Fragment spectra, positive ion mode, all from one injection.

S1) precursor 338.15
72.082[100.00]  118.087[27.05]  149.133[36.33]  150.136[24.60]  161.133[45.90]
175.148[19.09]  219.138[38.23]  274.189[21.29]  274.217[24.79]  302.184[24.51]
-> Low-mass fragments fit 161.133 C12H17+, 149.133 C11H17+, 72.082 C4H10N+. tR 2405 s.

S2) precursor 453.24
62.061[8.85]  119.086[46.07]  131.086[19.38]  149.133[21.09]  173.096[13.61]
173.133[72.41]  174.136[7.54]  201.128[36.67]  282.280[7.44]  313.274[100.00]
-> Low-mass fragments fit 149.133 C11H17+, 131.086 C10H11+, 119.086 C9H11+. tR 2407 s.

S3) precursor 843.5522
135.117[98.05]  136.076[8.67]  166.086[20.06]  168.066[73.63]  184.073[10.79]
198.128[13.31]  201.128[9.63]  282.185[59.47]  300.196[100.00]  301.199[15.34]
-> Unassigned. tR 2407 s.

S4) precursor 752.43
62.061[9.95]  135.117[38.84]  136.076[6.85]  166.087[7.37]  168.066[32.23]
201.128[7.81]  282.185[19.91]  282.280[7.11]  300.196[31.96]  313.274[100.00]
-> Low-mass fragments fit 62.061 C2H8NO+. tR 2408 s.

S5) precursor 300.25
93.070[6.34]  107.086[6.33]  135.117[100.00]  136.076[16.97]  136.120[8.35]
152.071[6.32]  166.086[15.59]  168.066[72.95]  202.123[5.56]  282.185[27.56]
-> Low-mass fragments fit 93.070 C7H9+. tR 2409 s.

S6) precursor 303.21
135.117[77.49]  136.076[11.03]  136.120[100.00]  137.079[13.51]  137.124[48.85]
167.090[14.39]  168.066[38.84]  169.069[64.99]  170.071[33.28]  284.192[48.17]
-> No confident match or formula. tR 2410 s.

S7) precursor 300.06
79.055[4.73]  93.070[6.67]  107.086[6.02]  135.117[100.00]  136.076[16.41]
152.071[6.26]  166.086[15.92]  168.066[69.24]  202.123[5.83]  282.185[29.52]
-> Low-mass fragments fit 93.070 C7H9+. tR 2410 s.

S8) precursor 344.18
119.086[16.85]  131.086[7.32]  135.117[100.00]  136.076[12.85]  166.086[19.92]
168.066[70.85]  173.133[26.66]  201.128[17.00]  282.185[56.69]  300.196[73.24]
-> Low-mass fragments fit 131.086 C10H11+, 119.086 C9H11+. tR 2411 s.

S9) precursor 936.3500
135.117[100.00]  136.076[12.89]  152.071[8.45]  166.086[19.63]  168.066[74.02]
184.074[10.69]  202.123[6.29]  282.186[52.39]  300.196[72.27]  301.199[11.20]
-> Unknown. tR 2412 s.

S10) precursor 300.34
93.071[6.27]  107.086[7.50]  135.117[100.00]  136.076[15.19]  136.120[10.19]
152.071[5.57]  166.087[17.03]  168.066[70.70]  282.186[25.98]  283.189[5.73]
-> Low-mass fragments fit 93.071 C7H9+. tR 2413 s.

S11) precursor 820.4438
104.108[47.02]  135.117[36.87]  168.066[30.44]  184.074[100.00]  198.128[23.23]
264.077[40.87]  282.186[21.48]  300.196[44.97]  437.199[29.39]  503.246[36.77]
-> Low-mass fragments fit 104.108 C5H14NO+. Often a marker: 104.108 (choline); isomers are possible. tR 2413 s.

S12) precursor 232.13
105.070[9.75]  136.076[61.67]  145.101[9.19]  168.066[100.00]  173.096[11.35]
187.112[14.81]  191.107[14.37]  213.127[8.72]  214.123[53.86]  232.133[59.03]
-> Low-mass fragments fit 105.070 C8H9+. tR 2414 s.

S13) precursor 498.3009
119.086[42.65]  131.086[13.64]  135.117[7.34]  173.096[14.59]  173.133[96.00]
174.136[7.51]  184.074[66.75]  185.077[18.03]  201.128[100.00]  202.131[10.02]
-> Low-mass fragments fit 131.086 C10H11+, 119.086 C9H11+. tR 2414 s.

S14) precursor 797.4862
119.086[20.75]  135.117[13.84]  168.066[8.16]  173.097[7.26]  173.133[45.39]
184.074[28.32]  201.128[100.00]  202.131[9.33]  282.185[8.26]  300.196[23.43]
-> Low-mass fragments fit 119.086 C9H11+. tR 2414 s.

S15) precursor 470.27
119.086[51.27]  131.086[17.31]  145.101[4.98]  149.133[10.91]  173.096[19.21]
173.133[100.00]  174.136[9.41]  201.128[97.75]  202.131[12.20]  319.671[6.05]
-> Low-mass fragments fit 149.133 C11H17+, 131.086 C10H11+, 119.086 C9H11+. tR 2415 s.

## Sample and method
Sample origin: Aspergillus aculeatus
Acquired on: Q Exactive
Title: FAC-MS A terreus
Tags: FAC-MS
